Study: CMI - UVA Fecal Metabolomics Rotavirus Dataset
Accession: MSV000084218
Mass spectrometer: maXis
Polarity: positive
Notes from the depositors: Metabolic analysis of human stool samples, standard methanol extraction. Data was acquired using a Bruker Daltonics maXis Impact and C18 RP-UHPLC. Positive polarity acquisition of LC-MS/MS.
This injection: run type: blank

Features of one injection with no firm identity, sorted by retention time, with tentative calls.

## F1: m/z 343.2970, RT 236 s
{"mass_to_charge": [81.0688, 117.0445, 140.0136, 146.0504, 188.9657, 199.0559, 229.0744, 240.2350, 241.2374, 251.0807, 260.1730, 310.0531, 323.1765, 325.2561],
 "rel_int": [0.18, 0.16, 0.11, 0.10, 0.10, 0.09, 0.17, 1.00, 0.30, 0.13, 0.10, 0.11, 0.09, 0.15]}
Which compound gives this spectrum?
Ion formula probably C19H39N2O3+. Much of the strong signal is not assigned to this ion.

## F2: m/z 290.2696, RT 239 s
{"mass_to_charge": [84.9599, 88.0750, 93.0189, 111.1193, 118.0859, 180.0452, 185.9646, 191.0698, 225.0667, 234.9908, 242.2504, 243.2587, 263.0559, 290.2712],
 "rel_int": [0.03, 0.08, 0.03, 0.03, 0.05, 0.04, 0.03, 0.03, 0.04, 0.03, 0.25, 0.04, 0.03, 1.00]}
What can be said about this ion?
Ion formula probably C16H36NO3+. This scan alone may not settle the call.

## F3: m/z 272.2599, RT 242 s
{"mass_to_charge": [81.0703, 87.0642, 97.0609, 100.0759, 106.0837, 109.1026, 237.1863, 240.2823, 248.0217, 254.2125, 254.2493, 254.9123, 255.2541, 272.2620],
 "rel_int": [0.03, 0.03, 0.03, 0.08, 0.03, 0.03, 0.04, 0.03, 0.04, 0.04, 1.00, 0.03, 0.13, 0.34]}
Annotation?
Ion C16H34NO2+, likely [M+H]+ of C16H33NO2; structure open.
Peaks: 100.0759 C5H10NO+ | 254.2493 C16H32NO+ (H2O lost) | 272.2620 C16H34NO2+ (precursor)

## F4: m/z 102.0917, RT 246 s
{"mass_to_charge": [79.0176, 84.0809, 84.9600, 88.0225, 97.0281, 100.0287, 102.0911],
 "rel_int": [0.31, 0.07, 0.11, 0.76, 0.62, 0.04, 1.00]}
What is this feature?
Ion formula probably C5H12NO+. May be an in-source fragment. Much of the strong signal is not assigned to this ion.

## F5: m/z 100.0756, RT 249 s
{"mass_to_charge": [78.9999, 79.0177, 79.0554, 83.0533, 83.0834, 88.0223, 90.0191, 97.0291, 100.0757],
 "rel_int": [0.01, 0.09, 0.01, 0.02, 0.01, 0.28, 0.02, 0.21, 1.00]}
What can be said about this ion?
Unassigned.

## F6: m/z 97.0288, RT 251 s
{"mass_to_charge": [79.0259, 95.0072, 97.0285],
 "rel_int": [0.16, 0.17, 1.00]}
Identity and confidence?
Ion formula probably C5H5O2+. May be an in-source fragment.

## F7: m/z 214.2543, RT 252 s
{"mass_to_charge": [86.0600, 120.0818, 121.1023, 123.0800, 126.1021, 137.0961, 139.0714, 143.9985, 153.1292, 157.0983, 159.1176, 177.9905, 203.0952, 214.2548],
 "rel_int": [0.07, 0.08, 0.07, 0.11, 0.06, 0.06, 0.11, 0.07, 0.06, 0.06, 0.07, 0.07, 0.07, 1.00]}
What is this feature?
No confident match or formula.

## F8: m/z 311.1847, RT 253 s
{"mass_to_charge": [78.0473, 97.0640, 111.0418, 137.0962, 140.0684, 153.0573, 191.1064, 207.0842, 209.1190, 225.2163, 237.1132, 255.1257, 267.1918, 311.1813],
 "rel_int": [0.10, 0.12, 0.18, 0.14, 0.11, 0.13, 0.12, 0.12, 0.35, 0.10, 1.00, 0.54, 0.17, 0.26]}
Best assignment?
Ion formula probably C17H27O5+. This spectrum alone may not be enough to confirm it.
